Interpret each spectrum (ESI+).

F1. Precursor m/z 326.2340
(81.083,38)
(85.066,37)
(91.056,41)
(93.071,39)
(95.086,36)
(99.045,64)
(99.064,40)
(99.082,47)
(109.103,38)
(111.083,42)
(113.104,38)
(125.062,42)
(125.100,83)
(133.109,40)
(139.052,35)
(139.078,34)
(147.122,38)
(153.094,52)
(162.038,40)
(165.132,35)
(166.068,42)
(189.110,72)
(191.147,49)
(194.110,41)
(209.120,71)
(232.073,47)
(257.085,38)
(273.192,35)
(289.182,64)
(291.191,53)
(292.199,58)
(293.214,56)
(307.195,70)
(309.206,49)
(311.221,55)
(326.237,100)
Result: Ion formula probably C18H32NO4+. This scan alone may not settle the call. Much of the strong signal is not assigned to this ion. tR 271 s.

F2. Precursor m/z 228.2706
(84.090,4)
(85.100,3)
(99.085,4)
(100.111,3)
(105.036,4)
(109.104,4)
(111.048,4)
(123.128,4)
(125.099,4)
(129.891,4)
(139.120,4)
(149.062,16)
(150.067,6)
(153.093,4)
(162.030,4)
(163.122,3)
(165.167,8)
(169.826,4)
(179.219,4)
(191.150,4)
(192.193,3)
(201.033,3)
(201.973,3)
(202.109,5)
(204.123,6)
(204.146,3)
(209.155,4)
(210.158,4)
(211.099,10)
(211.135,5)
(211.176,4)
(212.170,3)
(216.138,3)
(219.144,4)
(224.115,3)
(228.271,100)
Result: Not annotated. tR 299 s.

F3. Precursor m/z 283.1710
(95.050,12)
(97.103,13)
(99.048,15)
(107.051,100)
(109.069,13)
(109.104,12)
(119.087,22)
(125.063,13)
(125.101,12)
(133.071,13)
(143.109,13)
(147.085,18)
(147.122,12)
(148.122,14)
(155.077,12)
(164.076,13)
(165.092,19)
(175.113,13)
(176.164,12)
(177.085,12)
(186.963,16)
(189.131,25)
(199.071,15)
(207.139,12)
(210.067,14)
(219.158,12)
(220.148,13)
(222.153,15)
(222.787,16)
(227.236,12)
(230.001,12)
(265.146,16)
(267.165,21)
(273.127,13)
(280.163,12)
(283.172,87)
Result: Ion formula probably C19H23O2+. Much of the strong signal is not assigned to this ion. tR 225 s.

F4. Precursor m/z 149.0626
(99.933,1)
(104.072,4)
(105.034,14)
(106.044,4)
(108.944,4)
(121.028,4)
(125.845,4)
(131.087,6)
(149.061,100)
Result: Not annotated. tR 296 s.

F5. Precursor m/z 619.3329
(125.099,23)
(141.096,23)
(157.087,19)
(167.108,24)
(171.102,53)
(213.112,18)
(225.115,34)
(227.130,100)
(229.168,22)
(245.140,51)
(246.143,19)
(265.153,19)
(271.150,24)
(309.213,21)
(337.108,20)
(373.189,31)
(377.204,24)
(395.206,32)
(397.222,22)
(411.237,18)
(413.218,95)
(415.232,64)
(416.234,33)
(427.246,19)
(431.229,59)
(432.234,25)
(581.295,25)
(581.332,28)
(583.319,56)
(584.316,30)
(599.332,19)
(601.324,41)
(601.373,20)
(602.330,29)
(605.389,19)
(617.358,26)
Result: Precursor loses H2O to 601.324, HF to 599.332. Low-mass fragments fit 125.099 C8H13O+. tR 286 s.

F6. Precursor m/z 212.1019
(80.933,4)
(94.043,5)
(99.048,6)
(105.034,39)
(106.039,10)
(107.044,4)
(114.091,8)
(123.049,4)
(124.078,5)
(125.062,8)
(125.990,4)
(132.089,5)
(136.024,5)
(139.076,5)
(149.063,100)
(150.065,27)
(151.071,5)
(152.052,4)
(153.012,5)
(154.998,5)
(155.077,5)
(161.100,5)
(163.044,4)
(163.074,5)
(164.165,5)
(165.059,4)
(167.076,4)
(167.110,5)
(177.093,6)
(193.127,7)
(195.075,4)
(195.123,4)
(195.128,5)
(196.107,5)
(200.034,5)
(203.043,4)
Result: Unassigned. tR 73 s.

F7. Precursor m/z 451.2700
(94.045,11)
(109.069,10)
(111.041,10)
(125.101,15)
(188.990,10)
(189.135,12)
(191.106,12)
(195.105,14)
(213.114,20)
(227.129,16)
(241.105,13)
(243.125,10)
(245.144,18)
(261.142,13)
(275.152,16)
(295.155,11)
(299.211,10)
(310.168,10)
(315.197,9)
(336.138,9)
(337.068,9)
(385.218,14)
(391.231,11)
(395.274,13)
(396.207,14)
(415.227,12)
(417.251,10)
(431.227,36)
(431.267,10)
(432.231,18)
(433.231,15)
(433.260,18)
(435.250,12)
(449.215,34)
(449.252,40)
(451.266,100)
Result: Precursor loses H2O to 433.260, HF to 431.267. tR 231 s.

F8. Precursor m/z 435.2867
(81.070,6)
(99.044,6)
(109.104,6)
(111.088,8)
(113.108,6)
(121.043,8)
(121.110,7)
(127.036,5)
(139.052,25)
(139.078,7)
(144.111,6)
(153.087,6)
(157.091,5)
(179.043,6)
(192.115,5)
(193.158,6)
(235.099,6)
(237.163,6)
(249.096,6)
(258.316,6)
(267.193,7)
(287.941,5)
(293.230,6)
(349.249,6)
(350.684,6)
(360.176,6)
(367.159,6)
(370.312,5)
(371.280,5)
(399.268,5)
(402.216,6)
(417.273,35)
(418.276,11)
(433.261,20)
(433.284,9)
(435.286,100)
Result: Precursor loses 2 H2O to 399.268. Low-mass fragments fit 113.108 C6H13N2+, 109.104 C8H13+. tR 317 s.

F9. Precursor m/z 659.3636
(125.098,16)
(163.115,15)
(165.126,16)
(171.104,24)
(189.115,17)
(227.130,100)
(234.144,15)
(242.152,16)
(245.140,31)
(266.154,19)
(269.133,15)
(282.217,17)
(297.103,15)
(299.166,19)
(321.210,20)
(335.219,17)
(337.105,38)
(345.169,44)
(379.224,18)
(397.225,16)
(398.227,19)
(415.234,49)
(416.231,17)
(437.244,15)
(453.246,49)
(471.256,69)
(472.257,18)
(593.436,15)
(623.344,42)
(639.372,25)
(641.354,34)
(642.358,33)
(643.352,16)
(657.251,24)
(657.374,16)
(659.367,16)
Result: Ranked ion formulas (unconfirmed): C41H47N4O4+, score 0.10. Precursor loses H2O to 641.354, 2 H2O to 623.344. tR 316 s.

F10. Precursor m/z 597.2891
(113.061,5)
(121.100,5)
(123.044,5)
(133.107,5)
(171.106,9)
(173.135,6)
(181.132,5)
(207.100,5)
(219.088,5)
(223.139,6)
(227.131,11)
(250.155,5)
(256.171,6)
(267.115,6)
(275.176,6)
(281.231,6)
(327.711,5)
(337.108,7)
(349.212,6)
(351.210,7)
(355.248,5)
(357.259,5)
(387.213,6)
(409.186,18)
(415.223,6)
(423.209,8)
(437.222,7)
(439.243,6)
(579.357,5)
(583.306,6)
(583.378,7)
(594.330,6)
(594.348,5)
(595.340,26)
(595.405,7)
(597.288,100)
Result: Ion formula probably C28H46NaO12+. Another ion of the same compound would help confirm this. tR 296 s.

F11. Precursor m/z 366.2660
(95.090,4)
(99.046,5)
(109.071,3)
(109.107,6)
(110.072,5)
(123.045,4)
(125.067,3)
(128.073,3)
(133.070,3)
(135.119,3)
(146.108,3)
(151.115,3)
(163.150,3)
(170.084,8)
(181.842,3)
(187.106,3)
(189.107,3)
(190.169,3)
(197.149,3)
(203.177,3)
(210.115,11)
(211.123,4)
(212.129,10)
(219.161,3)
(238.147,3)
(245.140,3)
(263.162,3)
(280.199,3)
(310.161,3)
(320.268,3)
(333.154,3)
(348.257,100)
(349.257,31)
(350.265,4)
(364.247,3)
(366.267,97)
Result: Ion formula probably C21H36NO4+. Confidence 0.61. tR 302 s.
Peak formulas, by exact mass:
  99.046 C5H7O2+
  170.084 C8H12NO3+
  210.115 C11H16NO3+
  212.129 C11H18NO3+
  348.257 C21H34NO3+ loss of H2O
  366.267 precursor

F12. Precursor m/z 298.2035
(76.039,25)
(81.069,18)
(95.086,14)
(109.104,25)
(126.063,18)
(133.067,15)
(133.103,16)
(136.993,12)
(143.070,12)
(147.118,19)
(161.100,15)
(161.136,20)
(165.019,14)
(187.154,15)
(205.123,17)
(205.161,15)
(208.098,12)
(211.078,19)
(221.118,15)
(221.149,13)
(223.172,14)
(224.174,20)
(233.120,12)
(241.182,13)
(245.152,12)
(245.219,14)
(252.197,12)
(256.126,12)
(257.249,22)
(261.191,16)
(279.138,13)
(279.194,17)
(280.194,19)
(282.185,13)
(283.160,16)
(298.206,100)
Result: Composition C16H28NO4+; not identified further. tR 202 s.

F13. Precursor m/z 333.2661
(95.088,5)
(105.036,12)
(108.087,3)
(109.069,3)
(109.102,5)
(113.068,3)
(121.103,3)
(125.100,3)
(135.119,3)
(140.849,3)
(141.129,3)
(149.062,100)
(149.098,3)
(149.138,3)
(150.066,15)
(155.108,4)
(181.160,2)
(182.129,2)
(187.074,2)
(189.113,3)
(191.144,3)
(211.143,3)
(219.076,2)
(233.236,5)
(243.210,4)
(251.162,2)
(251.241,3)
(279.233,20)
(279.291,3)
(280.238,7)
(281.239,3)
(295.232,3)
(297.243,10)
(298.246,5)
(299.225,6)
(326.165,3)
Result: Ranked ion formulas (unconfirmed): C18H37O5+, score 0.44. Precursor loses 2 H2O to 297.243, 3 H2O to 279.233. tR 297 s.

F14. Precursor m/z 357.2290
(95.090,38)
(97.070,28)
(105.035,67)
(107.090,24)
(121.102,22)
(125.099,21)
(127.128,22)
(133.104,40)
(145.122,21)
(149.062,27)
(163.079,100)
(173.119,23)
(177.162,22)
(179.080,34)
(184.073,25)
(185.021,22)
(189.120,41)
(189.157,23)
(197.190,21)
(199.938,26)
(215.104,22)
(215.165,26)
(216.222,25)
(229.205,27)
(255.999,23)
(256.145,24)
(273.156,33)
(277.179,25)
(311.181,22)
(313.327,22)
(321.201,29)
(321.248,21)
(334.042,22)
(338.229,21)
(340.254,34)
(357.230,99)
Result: Precursor loses C6H12O6 to 177.162. Low-mass fragments fit 125.099 C8H13O+. tR 315 s.

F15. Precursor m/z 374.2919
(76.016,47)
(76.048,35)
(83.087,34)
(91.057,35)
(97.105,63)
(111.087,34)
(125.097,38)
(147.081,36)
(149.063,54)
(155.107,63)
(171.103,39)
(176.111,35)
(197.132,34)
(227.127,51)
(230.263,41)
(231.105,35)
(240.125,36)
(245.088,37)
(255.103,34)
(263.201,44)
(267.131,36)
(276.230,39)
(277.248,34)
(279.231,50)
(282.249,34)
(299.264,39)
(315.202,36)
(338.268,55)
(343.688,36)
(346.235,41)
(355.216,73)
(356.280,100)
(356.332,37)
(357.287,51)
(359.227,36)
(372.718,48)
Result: Ion formula probably C20H40NO5+. tR 298 s.

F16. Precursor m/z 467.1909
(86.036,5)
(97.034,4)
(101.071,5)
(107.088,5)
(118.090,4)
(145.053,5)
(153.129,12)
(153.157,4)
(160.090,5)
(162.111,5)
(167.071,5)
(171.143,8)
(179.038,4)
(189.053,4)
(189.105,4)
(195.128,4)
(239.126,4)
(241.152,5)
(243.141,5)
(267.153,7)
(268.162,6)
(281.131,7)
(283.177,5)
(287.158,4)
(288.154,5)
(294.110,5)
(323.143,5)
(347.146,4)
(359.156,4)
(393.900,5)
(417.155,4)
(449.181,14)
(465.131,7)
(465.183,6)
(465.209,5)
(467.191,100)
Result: Ion formula probably C21H32NaO10+. Another ion of the same compound would help confirm this. tR 149 s.

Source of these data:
Organism: Homo sapiens
Mass spectrometer: maXis
Preparation in this study: Swab samples, reversed-phase C18 column, positive ion mode LC-MS on a maXis qTOF instrument.
Sample: material: swab, ear; method: C18 column, positive mode, maXis
Data set: Surferbiome Morocco
Tags: surferbiome, americangut
